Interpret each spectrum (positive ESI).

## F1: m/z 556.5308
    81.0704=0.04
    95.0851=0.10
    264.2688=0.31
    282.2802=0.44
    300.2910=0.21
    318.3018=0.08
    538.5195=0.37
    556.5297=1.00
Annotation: Ion formula C34H70NO4+; adduct and structure open. Class: Sphingolipids. Confidence 1.00. Retention time: 1281 s.
Annotated peaks: m/z 81.0704 C6H9+; m/z 95.0851 C7H11+; m/z 264.2688 C18H34N+; m/z 538.5195 C34H68NO3+; m/z 556.5297 C34H70NO4+ precursor

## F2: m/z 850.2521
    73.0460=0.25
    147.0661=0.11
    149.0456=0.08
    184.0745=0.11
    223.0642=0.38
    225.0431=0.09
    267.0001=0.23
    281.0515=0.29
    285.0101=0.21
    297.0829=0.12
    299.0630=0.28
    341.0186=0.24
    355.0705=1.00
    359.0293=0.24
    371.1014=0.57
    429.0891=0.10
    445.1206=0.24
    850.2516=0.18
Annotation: Small ions: 149.0456 C6H5N4O+, 147.0661 C7H7N4+. Retention time: 1284 s.

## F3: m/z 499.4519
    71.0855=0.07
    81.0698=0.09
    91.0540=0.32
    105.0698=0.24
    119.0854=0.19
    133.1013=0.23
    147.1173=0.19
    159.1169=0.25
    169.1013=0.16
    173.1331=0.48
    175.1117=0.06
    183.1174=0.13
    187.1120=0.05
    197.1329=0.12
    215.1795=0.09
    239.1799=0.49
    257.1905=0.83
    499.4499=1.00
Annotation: Small ions: 169.1013 C13H13+, 159.1169 C12H15+, 147.1173 C11H15+, 133.1013 C10H13+, 119.0854 C9H11+, 105.0698 C8H9+, 91.0540 C7H7+, 81.0698 C6H9+, 71.0855 C5H11+. Commonly read as 91.0540 (benzyl or tropylium), though other structures fit. Retention time: 1333 s.

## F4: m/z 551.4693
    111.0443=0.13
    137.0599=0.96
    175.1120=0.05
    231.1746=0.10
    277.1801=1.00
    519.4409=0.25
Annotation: Mass differences fit CH4O to 519.4409. Small ions: 137.0599 C8H9O2+, 111.0443 C6H7O2+. Formula candidates: C34H63O5+, score 0.48. Retention time: 1348 s.

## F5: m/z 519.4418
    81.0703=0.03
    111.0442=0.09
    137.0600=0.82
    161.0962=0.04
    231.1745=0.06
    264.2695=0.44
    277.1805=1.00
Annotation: Small ions: 137.0600 C8H9O2+, 111.0442 C6H7O2+. Retention time: 1349 s.

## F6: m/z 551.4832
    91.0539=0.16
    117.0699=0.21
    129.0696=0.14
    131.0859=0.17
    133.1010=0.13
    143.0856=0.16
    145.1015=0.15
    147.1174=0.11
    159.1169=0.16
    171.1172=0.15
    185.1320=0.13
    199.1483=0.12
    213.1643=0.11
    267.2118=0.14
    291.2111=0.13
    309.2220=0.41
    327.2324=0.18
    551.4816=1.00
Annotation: Formula candidates: C38H63O2+, score 0.89. If C38H63O2+: assigned ions: 327.2324 C22H31O2+, 309.2220 C22H29O+, 291.2111 C22H27+, 213.1643 C16H21+, 199.1483 C15H19+, 185.1320 C14H17+, 171.1172 C13H15+, 159.1169 C12H15+, 147.1174 C11H15+, 145.1015 C11H13+, 143.0856 C11H11+, 133.1010 C10H13+, 131.0859 C10H11+, 129.0696 C10H9+, 117.0699 C9H9+, 91.0539 C7H7+. Retention time: 1387 s.

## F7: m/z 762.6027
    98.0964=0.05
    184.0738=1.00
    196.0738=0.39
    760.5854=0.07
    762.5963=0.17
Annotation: Likely the lipid PC 34:0 (C42H84NO8P, [M+H]+). Confidence 0.82. Retention time: 1425 s.
Annotated peaks: m/z 98.0964 C6H12N+; m/z 184.0738 C5H15NO4P+; m/z 196.0738 C6H15NO4P+; m/z 762.5963 C42H85NO8P+ precursor

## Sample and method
Organism or sample type: Montastraea cavernosa
Acquired on: impact II
Preparation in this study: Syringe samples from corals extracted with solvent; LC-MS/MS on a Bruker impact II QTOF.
Health: apparently healthy
Material: coral syringe sample
Dataset: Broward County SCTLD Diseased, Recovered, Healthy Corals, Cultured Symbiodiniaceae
